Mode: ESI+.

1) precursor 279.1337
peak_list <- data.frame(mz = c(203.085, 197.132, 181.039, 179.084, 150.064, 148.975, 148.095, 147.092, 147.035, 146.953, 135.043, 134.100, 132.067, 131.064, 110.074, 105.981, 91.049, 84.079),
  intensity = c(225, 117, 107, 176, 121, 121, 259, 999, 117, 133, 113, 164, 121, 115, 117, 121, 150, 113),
  annotation = c(NA, NA, NA, NA, NA, NA, NA, "C9H11N2+", NA, NA, "C8H7O2+", NA, NA, NA, NA, NA, "C2H7N2O2+", "C5H10N+"))
Annotation: C14H19N2O4+; most likely C14H18N2O4 as [M+H]+. No structure assigned. Likely class: Nucleoside and nucleotide analogues. tR 3.0 min.
Possible structures for C14H18N2O4 [M+H]+ (probability): alpha-ribazole, Cc1cc2ncn(C3OC(CO)C(O)C3O)c2cc1C, p=49% | not listed, p=51%

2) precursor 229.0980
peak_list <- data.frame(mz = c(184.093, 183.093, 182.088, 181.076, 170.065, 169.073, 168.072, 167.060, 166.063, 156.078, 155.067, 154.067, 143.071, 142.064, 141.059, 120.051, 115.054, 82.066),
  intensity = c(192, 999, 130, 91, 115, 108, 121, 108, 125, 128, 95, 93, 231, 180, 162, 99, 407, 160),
  annotation = c(NA, "C12H11N2+ (loss of CH2O2)", NA, "C12H9N2+ (loss of CH4O2)", NA, NA, NA, "C11H7N2+ (loss of C2H6O2)", "C12H8N+ (loss of CH5NO2)", NA, NA, NA, NA, "C10H8N+ (loss of C3H5NO2)", NA, NA, "C9H7+", NA))
Annotation: C13H13N2O2+; most likely C13H12N2O2 as [M+H]+. No structure assigned. tR 3.2 min.

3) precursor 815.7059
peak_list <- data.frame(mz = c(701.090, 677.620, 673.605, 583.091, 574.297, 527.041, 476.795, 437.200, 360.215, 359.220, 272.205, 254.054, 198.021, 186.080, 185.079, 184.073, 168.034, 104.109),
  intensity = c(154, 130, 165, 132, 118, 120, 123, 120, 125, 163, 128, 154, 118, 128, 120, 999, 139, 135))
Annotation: Ion formula probably C47H96N2O6P+. This scan alone may not settle the call. tR 6.3 min.

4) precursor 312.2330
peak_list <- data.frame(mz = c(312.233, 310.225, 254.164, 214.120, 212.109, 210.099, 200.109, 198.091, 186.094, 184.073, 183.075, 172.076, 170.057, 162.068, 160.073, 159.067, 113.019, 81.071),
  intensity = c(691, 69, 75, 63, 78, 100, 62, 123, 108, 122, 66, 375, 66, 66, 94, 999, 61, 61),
  annotation = c("C21H30NO+ precursor", NA, NA, NA, NA, NA, NA, "C13H12NO+", NA, NA, NA, "C11H10NO+", NA, NA, NA, NA, NA, NA))
Annotation: C21H30NO+; most likely C21H29NO as [M+H]+. No structure assigned. Likely class: Quinolines and derivatives. tR 6.9 min.

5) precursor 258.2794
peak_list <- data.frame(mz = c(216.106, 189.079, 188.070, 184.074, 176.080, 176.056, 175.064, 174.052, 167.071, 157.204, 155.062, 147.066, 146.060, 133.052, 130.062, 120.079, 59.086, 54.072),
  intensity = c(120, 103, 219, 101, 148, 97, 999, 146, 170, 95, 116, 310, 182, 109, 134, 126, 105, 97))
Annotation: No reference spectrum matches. No formula scored well. Fragments with one fitting formula: 59.086 C4H11+. tR 7.9 min.

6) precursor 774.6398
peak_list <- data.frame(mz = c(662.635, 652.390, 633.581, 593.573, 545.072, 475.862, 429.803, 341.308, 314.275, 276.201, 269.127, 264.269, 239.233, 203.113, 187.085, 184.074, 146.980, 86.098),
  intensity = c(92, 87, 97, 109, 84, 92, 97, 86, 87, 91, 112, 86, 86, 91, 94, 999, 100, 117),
  annotation = c(NA, NA, "C41H77O4+", NA, NA, NA, NA, NA, NA, NA, "C14H22O3P+", "C18H34N+", NA, NA, NA, NA, NA, NA))
Annotation: A weak lead: PC O-36:1, C44H88NO7P, [M+H]+. tR 8.2 min.

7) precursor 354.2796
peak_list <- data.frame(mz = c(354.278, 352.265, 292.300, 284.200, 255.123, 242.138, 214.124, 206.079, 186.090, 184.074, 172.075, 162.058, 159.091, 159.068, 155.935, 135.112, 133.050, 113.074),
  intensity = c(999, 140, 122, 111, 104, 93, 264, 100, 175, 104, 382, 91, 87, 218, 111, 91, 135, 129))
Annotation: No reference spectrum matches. Ranked ion formulas (unconfirmed): C24H36NO+ (score 0.65, explains 47%). The first would be C24H35NO as [M+H]+. Under C24H36NO+: peaks explained: 284.200 C19H26NO+, 214.124 C14H16NO+, 186.090 C12H12NO+, 184.074 C12H10NO+, 172.075 C11H10NO+. tR 8.3 min.

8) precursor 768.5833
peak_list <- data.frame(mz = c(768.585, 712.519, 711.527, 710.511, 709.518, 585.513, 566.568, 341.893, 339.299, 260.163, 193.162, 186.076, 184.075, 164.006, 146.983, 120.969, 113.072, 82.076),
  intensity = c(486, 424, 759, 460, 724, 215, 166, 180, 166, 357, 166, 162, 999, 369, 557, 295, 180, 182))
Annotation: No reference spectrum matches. No formula scored well. Neutral losses: C4H8 to 712.519. tR 8.9 min.

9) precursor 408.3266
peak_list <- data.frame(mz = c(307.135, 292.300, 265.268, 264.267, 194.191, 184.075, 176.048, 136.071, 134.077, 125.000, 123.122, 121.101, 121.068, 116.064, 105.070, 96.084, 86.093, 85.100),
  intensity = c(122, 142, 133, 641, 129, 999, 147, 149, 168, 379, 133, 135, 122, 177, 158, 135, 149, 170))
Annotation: Ion formula probably C21H47NO4P+. This scan alone may not settle the call. tR 9.5 min.

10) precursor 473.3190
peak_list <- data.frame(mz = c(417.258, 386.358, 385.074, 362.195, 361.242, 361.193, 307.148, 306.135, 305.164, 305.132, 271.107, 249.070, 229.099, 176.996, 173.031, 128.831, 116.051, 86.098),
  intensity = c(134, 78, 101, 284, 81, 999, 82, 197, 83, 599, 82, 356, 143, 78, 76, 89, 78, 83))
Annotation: Ion formula C29H46O3P+; adduct and structure open. This scan alone may not settle the call. tR 9.8 min.

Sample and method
Study organism: Homo sapiens
Mass spectrometer: maXis
Preparation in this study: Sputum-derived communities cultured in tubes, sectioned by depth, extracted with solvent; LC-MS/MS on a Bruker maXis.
Sample metadata: treatment: untreated; material: sputum culture section
Study: 3D WinCF Tubes
Tags: cystic fibrosis
